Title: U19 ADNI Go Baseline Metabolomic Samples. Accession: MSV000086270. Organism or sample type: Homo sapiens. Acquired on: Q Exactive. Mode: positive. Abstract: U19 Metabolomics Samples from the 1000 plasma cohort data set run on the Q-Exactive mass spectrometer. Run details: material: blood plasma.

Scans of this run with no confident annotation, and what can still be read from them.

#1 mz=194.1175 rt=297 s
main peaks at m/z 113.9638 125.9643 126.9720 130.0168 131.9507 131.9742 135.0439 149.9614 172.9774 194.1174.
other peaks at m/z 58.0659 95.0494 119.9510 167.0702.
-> Tentative composition C11H16NO2+. This scan alone may not settle the call. Much of the strong signal is not assigned to this ion.

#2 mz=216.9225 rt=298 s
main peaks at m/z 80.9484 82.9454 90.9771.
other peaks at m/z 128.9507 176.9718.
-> Likely salt cluster ion: C2O2ClF3Na3+. Estimated probability 0.97.

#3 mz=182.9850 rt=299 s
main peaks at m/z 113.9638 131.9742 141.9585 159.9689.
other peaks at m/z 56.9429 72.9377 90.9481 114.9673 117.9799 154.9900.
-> Likely inorganic or metal-containing ion. Estimated probability 0.80.

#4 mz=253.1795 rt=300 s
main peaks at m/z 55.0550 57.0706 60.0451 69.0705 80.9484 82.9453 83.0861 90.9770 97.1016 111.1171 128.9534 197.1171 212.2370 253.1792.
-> Tentative composition C15H25O3+.

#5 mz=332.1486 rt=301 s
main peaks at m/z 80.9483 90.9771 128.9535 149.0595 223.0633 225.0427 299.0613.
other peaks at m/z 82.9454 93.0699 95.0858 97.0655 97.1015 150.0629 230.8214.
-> [M+NH4]+ of C18H18O5, probably Diethylene glycol dibenzoate, O=C(OCCOCCOC(=O)c1ccccc1)c1ccccc1. Much of the strong signal is not assigned to this ion.

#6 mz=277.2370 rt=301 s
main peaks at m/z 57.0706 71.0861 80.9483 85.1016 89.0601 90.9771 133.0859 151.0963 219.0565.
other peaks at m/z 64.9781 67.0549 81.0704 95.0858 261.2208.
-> [M+H]+ of C15H32O4; best candidate, uncertain: 2-[2-(2-nonoxyethoxy)ethoxy]ethanol, CCCCCCCCCOCCOCCOCCO. Class: Organooxygen compounds. Estimated probability 0.68.
Fragment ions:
- 151.0963 = C6H15O4+
- 95.0858 = C7H11+
- 85.1016 = C6H13+
- 81.0704 = C6H9+
- 71.0861 = C5H11+
- 67.0549 = C5H7+
- 57.0706 = C4H9+
Structure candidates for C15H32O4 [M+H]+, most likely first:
- 2-[2-(2-nonoxyethoxy)ethoxy]ethanol, CCCCCCCCCOCCOCCOCCO (68%)
- something else (32%)

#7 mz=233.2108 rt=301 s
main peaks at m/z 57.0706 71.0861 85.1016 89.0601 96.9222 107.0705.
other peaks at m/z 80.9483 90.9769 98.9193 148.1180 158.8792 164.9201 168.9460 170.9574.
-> [M+H]+ of C13H28O3; best candidate, uncertain: 2-(2-nonoxyethoxy)ethanol, CCCCCCCCCOCCOCCO. Class: Organooxygen compounds. Estimated probability 0.58.
Fragment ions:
- 107.0705 = C4H11O3+
- 85.1016 = C6H13+
- 71.0861 = C5H11+
- 57.0706 = C4H9+
Structure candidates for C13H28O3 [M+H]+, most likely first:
- 2-(2-nonoxyethoxy)ethanol, CCCCCCCCCOCCOCCO (58%)
- 2-[2-(7-methyloctoxy)ethoxy]ethanol, CC(C)CCCCCCOCCOCCO (4%)
- something else (38%)

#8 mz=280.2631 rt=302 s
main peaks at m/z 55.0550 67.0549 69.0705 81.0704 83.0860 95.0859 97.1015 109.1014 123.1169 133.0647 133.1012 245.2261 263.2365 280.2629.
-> The ion is C18H34NO+. Class: Fatty Acyls. Estimated probability 1.00.
Fragment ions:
- 280.2629 = C18H34NO+ (precursor)
- 263.2365 = C18H31O+
- 245.2261 = C18H29+
- 133.1012 = C10H13+
- 123.1169 = C9H15+
- 109.1014 = C8H13+
- 97.1015 = C7H13+
- 95.0859 = C7H11+
- 83.0860 = C6H11+
- 81.0704 = C6H9+
- 69.0705 = C5H9+
- 67.0549 = C5H7+
- 55.0550 = C4H7+

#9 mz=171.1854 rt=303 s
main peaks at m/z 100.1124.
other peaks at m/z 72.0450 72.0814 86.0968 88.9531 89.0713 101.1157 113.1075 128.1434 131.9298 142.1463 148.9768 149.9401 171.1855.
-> C10H23N2+; most likely C10H22N2 as [M+H]+. No structure assigned. Estimated probability 0.88.
Fragment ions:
- 171.1855 = C10H23N2+ (precursor)
- 128.1434 = C8H18N+
- 100.1124 = C6H14N+
- 72.0814 = C4H10N+
Structure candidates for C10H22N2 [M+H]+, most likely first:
- N,N,N',N'-tetraethylethene-1,2-diamine, CCN(C=CN(CC)CC)CC (17%)
- something else (83%)

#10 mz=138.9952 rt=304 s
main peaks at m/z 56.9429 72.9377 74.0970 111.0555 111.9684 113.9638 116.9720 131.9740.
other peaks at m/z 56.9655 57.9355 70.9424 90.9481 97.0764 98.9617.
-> Likely inorganic or metal-containing ion. Estimated probability 0.80.

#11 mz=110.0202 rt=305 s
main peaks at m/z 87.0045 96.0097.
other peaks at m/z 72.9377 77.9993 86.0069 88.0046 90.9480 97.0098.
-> Likely magnesium adduct ion: MgC2H4N3O+. This scan alone may not settle the call. Estimated probability 0.89.

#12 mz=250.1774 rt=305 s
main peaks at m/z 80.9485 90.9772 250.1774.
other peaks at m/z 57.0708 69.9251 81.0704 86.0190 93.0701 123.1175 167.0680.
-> The ion is C13H25NNaO2+. Another ion of the same compound would help confirm this.

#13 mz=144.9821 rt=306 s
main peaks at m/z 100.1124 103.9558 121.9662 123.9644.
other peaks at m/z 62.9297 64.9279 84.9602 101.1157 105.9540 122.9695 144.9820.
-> Likely inorganic or metal-containing ion. Estimated probability 0.80.

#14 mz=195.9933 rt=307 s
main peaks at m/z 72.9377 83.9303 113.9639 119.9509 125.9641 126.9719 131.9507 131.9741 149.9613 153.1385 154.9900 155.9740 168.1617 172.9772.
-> Likely inorganic or metal-containing ion. Estimated probability 0.80.

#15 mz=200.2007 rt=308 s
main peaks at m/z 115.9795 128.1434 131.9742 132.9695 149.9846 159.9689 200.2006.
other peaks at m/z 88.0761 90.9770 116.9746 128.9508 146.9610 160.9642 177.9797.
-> The ion is C12H26NO+. This scan alone may not settle the call. Much of the strong signal is not assigned to this ion.

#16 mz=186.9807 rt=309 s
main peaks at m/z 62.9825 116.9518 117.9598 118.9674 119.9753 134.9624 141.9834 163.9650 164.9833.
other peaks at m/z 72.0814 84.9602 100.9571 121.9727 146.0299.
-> Likely inorganic or metal-containing ion. Estimated probability 0.80.

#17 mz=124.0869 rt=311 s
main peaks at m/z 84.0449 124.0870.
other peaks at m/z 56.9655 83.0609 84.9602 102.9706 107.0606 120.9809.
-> Tentative composition C6H10N3+.

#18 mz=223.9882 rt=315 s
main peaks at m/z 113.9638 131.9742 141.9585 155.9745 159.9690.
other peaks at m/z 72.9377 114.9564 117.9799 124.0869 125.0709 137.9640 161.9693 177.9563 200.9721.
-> Likely inorganic or metal-containing ion. Estimated probability 0.80.

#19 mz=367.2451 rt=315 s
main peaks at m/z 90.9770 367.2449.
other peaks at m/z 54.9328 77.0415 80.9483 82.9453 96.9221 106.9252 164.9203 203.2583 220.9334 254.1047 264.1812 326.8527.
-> The ion is C19H36NaO5+. Another ion of the same compound would help confirm this.

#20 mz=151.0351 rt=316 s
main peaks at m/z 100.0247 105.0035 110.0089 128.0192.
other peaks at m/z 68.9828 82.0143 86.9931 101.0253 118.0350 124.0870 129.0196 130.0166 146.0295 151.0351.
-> Likely magnesium adduct ion: MgC5H7N2O2+. Estimated probability 0.79.

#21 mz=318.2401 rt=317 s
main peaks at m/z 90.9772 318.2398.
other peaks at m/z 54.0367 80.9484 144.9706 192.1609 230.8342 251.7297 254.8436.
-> The ion is C18H33NNaO2+. Another ion of the same compound would help confirm this.

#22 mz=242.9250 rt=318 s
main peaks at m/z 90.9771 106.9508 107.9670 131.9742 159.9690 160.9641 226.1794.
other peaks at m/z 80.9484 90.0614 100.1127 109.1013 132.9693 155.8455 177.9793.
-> Likely inorganic or metal-containing ion. Estimated probability 0.80.

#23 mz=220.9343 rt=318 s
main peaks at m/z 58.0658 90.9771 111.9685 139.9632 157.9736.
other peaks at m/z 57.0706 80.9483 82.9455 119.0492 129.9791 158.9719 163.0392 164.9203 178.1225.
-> Likely inorganic or metal-containing ion. Estimated probability 0.80.

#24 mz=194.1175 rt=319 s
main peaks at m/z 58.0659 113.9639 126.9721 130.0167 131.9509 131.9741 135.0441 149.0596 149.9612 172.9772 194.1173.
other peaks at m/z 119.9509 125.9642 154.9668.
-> Tentative composition C11H16NO2+. This scan alone may not settle the call. Much of the strong signal is not assigned to this ion.

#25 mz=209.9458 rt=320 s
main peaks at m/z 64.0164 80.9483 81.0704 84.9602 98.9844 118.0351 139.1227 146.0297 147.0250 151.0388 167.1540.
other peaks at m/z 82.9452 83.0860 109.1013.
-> No formula scored well. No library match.

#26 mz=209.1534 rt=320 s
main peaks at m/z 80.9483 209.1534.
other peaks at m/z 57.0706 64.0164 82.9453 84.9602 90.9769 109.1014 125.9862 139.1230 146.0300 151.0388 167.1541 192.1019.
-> The ion is C13H21O2+. This scan alone may not settle the call.

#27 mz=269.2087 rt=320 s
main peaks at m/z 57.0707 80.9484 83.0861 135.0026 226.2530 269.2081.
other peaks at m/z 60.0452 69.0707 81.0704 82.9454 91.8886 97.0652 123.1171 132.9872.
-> Tentative composition C14H30NaO3+. Another ion of the same compound would help confirm this.

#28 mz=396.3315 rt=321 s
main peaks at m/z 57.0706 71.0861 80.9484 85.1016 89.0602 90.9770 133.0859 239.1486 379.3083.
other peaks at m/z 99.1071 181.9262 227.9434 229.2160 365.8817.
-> Tentatively 2-[2-[2-[2-(2-decoxyethoxy)ethoxy]ethoxy]ethoxy]ethanol, CCCCCCCCCCOCCOCCOCCOCCOCCO or a related isomer (C20H42O6, [M+NH4]+). Class: Organooxygen compounds. This scan alone may not settle the call. Estimated probability 0.52.
Fragment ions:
- 239.1486 = C10H23O6+
- 133.0859 = C6H13O3+
- 89.0602 = C4H9O2+
- 85.1016 = C6H13+
- 71.0861 = C5H11+
- 57.0706 = C4H9+
Structure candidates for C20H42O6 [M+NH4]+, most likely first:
- 2-[2-[2-[2-(2-decoxyethoxy)ethoxy]ethoxy]ethoxy]ethanol, CCCCCCCCCCOCCOCCOCCOCCOCCO (52%)
- CCCCC(C)CCCCOCCOCCOCCOCCOCCO (6%)
- CCCCCC(CCC)COCCOCCOCCOCCOCCO (4%)
- something else (38%)

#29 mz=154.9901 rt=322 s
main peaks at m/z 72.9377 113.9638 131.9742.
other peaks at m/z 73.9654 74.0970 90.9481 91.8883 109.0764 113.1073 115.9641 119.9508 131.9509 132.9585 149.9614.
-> Likely inorganic or metal-containing ion. Estimated probability 0.80.
